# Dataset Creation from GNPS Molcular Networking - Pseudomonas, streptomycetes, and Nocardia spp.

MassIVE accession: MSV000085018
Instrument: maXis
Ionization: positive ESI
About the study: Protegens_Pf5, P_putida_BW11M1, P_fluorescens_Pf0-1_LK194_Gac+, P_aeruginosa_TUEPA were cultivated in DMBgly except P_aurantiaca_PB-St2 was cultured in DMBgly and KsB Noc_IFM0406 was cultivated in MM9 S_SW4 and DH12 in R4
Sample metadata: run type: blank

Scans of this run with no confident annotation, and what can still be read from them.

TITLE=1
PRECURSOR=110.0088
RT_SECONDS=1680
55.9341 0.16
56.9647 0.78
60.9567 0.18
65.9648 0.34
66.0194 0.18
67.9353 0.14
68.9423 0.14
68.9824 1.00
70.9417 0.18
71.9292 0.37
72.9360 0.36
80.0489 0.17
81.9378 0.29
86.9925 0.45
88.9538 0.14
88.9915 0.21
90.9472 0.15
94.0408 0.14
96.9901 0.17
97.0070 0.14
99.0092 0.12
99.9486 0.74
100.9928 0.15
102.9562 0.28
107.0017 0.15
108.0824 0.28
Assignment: Precursor loses CO2 to 66.0194. No confident formula. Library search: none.

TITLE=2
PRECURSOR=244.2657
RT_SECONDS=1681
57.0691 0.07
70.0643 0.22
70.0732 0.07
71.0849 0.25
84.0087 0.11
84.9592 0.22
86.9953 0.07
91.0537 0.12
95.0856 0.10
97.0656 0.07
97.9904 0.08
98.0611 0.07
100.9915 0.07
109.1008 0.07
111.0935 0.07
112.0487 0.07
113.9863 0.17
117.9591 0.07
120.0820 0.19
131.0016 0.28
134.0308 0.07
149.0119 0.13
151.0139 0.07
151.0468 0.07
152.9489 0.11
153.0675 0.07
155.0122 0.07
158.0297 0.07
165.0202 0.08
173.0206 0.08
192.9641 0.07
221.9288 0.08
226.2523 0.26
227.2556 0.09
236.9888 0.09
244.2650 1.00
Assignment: No confident formula. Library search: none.

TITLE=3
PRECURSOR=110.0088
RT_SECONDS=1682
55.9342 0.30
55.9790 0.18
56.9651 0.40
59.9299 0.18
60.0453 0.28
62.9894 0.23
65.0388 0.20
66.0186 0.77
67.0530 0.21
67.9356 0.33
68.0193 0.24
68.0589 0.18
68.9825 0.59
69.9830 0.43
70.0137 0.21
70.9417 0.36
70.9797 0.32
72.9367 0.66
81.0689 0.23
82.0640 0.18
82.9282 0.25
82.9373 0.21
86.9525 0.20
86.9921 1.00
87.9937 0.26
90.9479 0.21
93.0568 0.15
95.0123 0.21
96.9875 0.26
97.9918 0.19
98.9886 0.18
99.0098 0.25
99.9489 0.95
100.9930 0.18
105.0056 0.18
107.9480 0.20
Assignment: Precursor loses CO2 to 66.0186. No confident formula. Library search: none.

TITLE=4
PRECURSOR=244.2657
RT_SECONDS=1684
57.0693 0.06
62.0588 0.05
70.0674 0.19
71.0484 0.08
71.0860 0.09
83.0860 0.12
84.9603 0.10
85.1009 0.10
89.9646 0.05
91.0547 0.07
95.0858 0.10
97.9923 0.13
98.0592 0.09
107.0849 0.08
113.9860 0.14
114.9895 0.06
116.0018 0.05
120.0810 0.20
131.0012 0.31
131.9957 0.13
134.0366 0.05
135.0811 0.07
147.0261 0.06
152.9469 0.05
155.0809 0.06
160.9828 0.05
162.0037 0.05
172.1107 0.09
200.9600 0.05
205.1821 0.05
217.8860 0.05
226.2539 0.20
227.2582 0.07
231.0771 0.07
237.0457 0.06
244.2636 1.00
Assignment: By mass alone: 71.0860 C5H11+. No confident formula. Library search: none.

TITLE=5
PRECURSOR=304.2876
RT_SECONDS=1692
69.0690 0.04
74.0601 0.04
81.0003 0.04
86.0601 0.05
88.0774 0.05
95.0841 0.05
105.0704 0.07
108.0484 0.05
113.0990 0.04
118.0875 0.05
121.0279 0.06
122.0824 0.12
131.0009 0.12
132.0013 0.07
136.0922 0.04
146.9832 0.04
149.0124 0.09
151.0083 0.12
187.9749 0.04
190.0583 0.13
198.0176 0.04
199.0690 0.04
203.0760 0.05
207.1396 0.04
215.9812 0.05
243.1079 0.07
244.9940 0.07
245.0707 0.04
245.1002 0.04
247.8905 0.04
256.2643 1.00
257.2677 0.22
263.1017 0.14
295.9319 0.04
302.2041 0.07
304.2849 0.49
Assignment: By mass alone: 122.0824 C4H12NO3+. No confident formula. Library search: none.

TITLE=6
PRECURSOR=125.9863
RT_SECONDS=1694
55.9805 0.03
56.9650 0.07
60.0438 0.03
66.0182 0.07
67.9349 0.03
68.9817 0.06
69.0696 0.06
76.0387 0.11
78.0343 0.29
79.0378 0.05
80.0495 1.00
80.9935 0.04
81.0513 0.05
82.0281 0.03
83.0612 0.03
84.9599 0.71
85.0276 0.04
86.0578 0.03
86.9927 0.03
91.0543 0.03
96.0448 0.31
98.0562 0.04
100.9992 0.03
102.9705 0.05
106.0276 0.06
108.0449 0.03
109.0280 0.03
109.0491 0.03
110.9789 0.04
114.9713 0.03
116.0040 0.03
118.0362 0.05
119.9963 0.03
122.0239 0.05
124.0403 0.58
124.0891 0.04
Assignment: No confident formula. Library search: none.

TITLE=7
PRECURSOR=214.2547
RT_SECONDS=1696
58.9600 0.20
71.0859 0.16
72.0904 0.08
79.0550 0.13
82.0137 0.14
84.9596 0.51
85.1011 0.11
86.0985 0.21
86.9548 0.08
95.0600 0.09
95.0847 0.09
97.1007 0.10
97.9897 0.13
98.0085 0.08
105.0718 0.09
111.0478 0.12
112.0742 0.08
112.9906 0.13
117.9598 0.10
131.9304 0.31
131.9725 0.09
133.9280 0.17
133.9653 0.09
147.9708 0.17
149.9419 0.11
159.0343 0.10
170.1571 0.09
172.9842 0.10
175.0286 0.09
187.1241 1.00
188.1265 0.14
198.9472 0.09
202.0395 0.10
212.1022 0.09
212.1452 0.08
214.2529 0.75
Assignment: By mass alone: 85.1011 C6H13+, 71.0859 C5H11+. No confident formula. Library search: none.

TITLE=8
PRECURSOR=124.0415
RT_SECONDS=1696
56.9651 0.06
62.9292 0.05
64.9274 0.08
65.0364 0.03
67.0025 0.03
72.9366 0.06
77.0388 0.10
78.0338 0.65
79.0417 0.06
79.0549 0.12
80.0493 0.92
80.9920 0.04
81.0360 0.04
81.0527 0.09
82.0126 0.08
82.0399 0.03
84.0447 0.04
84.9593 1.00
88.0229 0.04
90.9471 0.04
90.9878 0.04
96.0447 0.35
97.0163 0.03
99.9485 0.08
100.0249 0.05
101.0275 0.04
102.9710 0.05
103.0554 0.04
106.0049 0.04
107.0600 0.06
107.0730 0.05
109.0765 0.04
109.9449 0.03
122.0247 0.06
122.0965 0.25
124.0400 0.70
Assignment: Likely formula C6H5NO2 ([M+H]+, ion C6H6NO2+). Likely class: Pyridines and derivatives.
Assigned peaks: 124.0400 C6H6NO2+ precursor; 96.0447 C5H6NO+ (CO lost); 80.0493 C5H6N+ (CO2 lost); 78.0338 C5H4N+ (CH2O2 lost)
Possible structures for C6H5NO2 [M+H]+ (probability): nicotinic acid, O=C(O)c1cccnc1 (0.26); Isonicotinic acid, O=C(O)c1ccncc1 (0.04); none of these (0.70)

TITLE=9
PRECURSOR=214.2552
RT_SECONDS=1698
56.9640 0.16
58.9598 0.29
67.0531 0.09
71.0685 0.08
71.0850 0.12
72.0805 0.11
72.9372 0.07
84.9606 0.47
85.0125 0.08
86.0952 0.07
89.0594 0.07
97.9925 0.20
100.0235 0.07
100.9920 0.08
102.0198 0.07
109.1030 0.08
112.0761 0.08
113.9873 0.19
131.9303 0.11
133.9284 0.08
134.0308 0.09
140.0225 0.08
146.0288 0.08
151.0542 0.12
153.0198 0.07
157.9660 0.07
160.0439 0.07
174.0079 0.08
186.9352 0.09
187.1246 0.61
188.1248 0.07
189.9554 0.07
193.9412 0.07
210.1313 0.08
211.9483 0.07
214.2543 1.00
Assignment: No confident formula. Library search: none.

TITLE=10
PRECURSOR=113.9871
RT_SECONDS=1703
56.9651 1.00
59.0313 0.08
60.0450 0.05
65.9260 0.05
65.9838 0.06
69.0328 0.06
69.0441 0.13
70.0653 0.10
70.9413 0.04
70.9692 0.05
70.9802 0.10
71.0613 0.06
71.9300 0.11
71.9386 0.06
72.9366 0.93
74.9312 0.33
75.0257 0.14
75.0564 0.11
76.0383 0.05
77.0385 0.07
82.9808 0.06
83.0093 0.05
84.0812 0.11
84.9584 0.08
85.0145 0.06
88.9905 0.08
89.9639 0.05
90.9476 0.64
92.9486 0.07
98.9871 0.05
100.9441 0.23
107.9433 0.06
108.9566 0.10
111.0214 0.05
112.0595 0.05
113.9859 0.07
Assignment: Reads as inorganic or metal-containing ion.

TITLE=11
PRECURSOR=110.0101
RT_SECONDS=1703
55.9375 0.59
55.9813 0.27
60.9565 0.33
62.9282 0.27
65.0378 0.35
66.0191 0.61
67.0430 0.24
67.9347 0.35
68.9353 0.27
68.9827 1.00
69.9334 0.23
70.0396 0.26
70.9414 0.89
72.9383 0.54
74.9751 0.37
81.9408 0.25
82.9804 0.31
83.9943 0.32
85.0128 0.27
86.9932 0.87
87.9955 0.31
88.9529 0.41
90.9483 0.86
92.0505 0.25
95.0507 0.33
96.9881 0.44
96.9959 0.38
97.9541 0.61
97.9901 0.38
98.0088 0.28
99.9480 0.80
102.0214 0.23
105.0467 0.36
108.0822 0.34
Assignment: No confident formula. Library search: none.

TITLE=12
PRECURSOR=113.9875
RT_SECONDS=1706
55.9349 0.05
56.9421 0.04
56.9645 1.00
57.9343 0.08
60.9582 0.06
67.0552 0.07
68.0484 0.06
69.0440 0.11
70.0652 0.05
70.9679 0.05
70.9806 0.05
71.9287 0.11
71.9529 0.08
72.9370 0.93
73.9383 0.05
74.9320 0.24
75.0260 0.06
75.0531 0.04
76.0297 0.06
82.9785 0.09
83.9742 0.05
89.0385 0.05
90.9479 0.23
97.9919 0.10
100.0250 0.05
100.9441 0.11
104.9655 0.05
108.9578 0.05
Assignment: Reads as inorganic or metal-containing ion.

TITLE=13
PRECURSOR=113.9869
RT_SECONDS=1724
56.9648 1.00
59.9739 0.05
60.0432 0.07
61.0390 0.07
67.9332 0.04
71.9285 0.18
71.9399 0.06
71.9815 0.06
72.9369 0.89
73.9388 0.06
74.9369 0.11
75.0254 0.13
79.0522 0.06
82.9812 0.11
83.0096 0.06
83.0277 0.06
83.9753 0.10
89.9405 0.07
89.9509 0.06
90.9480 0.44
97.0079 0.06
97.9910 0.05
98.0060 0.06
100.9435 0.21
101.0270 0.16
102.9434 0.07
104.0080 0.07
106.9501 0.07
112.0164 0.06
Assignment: Reads as inorganic or metal-containing ion.

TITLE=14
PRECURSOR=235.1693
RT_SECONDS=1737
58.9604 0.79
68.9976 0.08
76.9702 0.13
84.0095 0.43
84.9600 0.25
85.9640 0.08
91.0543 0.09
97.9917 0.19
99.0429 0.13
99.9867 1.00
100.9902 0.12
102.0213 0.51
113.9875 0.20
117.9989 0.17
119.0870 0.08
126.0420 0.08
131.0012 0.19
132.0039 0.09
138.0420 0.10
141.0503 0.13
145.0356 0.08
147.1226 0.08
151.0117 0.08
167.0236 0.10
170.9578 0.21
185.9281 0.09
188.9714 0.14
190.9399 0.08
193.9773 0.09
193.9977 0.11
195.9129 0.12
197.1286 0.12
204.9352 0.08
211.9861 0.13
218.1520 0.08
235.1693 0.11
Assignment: Tentative composition C15H23O2+. Much of the strong signal is not assigned to this ion.

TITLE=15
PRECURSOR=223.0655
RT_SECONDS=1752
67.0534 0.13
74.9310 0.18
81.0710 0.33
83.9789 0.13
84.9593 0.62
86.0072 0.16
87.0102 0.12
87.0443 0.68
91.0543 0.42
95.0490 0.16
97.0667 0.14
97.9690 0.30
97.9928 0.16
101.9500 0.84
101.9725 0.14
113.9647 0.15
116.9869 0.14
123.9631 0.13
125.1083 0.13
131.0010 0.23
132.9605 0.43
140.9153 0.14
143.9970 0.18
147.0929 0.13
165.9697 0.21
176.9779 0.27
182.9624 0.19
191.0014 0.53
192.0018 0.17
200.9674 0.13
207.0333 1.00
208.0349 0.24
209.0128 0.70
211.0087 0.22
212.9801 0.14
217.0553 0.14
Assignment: By mass alone: 87.0443 C4H7O2+, 81.0710 C6H9+. No confident formula. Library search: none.

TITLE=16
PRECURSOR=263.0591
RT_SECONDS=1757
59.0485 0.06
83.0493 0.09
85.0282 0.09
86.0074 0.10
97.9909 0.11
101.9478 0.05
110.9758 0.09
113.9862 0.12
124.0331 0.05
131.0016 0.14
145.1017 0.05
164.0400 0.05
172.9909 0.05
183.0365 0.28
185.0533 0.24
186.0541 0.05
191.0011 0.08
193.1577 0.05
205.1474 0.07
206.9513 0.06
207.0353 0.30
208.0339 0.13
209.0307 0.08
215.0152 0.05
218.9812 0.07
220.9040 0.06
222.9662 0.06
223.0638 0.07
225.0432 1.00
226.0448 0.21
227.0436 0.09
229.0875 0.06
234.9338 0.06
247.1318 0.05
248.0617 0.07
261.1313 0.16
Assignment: By mass alone: 85.0282 C4H5O2+, 59.0485 C3H7O+. No confident formula. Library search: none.
